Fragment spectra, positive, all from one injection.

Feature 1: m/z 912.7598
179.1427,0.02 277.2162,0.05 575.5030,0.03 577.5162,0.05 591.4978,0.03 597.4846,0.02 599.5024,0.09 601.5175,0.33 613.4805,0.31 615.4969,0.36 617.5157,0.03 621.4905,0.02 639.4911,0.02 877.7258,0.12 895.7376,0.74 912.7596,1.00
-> Ion formula probably C57H102NO7+. tR 551 s.
Annotated peaks: 277.2162 = C18H29O2+; 575.5030 = C37H67O4+; 577.5162 = C37H69O4+; 591.4978 = C37H67O5+; 599.5024 = C39H67O4+; 601.5175 = C39H69O4+; 613.4805 = C39H65O5+; 615.4969 = C39H67O5+; 617.5157 = C39H69O5+; 877.7258 = C57H97O6+ (loss of H2O + NH3); 895.7376 = C57H99O7+ (loss of NH3); 912.7596 = C57H102NO7+ precursor

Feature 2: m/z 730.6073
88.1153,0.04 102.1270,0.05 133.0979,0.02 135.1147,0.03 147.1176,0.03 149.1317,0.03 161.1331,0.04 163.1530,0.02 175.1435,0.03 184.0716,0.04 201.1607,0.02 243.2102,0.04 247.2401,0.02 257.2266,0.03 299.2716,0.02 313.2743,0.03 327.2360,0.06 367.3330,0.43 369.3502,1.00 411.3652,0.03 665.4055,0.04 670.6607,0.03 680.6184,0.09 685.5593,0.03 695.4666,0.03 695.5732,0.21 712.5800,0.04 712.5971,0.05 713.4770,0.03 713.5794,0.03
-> Likely the lipid CE 22:6;O (C49H76O3, [M+NH4]+). tR 550 s.
Annotated peaks: 243.2102 = C18H27+; 369.3502 = C27H45+; 695.5732 = C49H75O2+ (loss of H2O + NH3)

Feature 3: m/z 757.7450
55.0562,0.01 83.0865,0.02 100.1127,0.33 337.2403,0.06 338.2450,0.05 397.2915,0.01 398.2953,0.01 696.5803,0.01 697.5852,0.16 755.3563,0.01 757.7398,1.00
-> Small ions: 100.1127 C6H14N+, 83.0865 C6H11+. tR 553 s.

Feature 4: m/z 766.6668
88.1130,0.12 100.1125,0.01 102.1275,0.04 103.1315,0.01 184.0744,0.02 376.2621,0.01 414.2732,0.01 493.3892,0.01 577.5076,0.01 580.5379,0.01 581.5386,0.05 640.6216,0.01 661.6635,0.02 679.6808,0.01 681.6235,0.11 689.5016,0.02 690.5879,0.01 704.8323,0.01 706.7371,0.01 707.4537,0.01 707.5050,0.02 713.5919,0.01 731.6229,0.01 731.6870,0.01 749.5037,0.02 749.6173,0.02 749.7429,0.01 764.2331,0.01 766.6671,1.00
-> Small ions: 102.1275 C6H16N+, 88.1130 C5H14N+. tR 559 s.

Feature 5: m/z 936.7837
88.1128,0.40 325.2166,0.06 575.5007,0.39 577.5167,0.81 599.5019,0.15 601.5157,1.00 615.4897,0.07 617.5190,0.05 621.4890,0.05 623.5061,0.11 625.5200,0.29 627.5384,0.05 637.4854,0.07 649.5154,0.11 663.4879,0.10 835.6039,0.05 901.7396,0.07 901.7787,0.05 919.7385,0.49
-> Ion formula probably C54H107NNaO9+. This ion alone may not settle the call. tR 578 s.
Annotated peaks: 88.1128 = C5H14N+; 325.2166 = C22H29O2+; 575.5007 = C35H68NaO4+; 601.5157 = C37H70NaO4+; 623.5061 = C34H71O9+

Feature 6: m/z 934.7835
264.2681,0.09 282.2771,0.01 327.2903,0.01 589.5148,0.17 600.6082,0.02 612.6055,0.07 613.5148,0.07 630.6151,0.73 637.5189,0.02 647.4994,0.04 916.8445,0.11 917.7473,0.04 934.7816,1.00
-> Ion formula probably C60H104NO6+. tR 614 s.
Annotated peaks: 264.2681 = C18H34N+; 612.6055 = C42H78NO+; 630.6151 = C42H80NO2+; 647.4994 = C43H67O4+; 934.7816 = C60H104NO6+ precursor

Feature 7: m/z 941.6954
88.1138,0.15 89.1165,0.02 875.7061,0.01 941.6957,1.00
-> Ion formula C59H98KO6+; adduct and structure open. This ion alone may not settle the call. tR 601 s.

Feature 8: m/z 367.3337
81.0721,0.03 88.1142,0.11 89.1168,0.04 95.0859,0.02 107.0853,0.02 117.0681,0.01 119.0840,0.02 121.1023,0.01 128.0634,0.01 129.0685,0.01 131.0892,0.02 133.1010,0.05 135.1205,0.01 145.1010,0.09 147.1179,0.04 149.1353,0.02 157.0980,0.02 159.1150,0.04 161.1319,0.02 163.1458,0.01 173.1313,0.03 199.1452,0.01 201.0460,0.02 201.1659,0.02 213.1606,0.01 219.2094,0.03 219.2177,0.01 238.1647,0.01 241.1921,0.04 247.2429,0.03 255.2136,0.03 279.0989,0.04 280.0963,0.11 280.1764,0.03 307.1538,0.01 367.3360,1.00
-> Ion formula probably C27H43+. Possibly formed in the source. tR 580 s.

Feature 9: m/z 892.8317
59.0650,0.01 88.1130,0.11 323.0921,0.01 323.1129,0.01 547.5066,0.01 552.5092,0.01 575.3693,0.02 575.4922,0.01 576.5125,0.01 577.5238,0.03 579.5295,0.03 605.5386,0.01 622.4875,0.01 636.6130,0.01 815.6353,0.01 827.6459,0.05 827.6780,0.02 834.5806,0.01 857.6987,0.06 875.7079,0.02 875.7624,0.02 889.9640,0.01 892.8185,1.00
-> Ion formula probably C56H110NO6+. tR 621 s.

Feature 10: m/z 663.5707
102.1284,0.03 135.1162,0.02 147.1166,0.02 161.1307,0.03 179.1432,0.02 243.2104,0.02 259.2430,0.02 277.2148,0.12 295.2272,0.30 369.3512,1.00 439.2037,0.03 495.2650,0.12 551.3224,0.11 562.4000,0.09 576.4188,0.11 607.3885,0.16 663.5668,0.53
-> Ion C45H75O3+, likely [M+H]+ of C45H74O3; structure open. tR 567 s.
Possible structures for C45H74O3 [M+H]+ (probability): 0.14 CCCCCc1oc(CCCCCCC(=O)OC2CCC3(C)C(=CCC4C3CCC3(C)C(C(C)CCCC(C)C)CCC43)C2)c(C)c1C; 0.86 something else
Annotated peaks: 277.2148 = C18H29O2+; 295.2272 = C18H31O3+; 369.3512 = C27H45+; 663.5668 = C45H75O3+ precursor

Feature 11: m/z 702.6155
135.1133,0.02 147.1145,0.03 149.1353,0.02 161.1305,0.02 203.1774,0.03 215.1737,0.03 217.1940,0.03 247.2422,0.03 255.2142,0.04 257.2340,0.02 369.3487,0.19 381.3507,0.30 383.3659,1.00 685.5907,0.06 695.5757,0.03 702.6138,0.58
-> Tentatively SE 28:1/20:5, CCC=CCC=CCC=CCC=CCC=CCCCC(=O)OC1CCC2(C)C(=CCC3C2CCC2(C)C(C(C)CCC(C)C(C)C)CCC32)C1 or a related isomer (C48H76O2, [M+NH4]+). tR 632 s.
Possible structures for C48H76O2 [M+NH4]+ (probability): 0.55 SE 28:1/20:5, CCC=CCC=CCC=CCC=CCC=CCCCC(=O)OC1CCC2(C)C(=CCC3C2CCC2(C)C(C(C)CCC(C)C(C)C)CCC32)C1; 0.45 something else
Annotated peaks: 381.3507 = C28H45+; 383.3659 = C28H47+; 685.5907 = C48H77O2+ (loss of NH3); 702.6138 = C48H80NO2+ precursor

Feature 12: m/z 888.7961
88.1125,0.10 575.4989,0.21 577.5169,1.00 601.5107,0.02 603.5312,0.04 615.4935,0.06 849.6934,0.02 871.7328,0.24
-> Ion formula C56H106NO6+; adduct and structure open. This scan alone may not settle the call. tR 596 s.
Annotated peaks: 577.5169 = C37H69O4+

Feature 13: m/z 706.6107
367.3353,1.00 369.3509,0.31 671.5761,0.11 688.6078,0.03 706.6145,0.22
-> Likely the lipid CE 20:4;O (C47H76O3, [M+NH4]+). tR 555 s.
Annotated peaks: 367.3353 = C27H43+; 369.3509 = C27H45+; 671.5761 = C47H75O2+ (loss of H2O + NH3); 706.6145 = C47H80NO3+ precursor

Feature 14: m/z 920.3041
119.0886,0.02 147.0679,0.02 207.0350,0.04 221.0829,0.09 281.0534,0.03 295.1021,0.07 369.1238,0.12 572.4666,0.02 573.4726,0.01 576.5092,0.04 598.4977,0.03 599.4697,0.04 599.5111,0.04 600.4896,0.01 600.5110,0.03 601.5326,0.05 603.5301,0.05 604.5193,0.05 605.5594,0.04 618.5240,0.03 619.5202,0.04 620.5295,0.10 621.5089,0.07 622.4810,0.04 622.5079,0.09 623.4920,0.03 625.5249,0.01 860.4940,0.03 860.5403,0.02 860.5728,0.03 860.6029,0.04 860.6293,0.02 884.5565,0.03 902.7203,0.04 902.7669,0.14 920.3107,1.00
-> Likely siloxane background ion. This scan alone may not settle the call. tR 581 s.

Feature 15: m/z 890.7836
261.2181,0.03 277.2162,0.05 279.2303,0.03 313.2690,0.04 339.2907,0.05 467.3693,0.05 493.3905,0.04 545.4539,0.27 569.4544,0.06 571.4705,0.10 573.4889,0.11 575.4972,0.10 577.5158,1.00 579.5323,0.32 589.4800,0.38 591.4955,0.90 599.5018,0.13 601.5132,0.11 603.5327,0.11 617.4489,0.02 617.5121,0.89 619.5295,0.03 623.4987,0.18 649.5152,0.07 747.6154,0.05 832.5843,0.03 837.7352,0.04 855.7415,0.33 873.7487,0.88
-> Ion formula probably C55H104NO7+. tR 583 s.
Annotated peaks: 277.2162 = C18H29O2+; 339.2907 = C21H39O3+; 467.3693 = C35H47+; 545.4539 = C35H61O4+; 573.4889 = C37H65O4+; 577.5158 = C37H69O4+; 579.5323 = C37H71O4+; 589.4800 = C37H65O5+; 591.4955 = C37H67O5+; 603.5327 = C39H71O4+; 617.5121 = C39H69O5+; 747.6154 = C46H83O7+ (loss of C9H21N); 837.7352 = C55H97O5+ (loss of 2 H2O + NH3); 855.7415 = C55H99O6+ (loss of H2O + NH3)

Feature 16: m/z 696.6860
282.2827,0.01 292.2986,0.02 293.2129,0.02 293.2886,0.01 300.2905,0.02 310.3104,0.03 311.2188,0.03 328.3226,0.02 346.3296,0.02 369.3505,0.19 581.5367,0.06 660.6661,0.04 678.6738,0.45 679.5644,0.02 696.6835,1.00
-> Tentatively the lipid Cer 44:0;O3 (C44H89NO4, [M+H]+). tR 542 s.
Annotated peaks: 292.2986 = C20H38N+; 310.3104 = C20H40NO+; 369.3505 = C27H45+; 660.6661 = C44H86NO2+ (loss of 2 H2O); 678.6738 = C44H88NO3+ (loss of H2O); 696.6835 = C44H90NO4+ precursor

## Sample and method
Sample origin: Rattus norvegicus
Treatment: 8 weeks exercise training
Sex: Female
Material: plasma
Time: 106 week of age
Strain: low responder to training (LRT)
Method: RP LC-QTOF
Study: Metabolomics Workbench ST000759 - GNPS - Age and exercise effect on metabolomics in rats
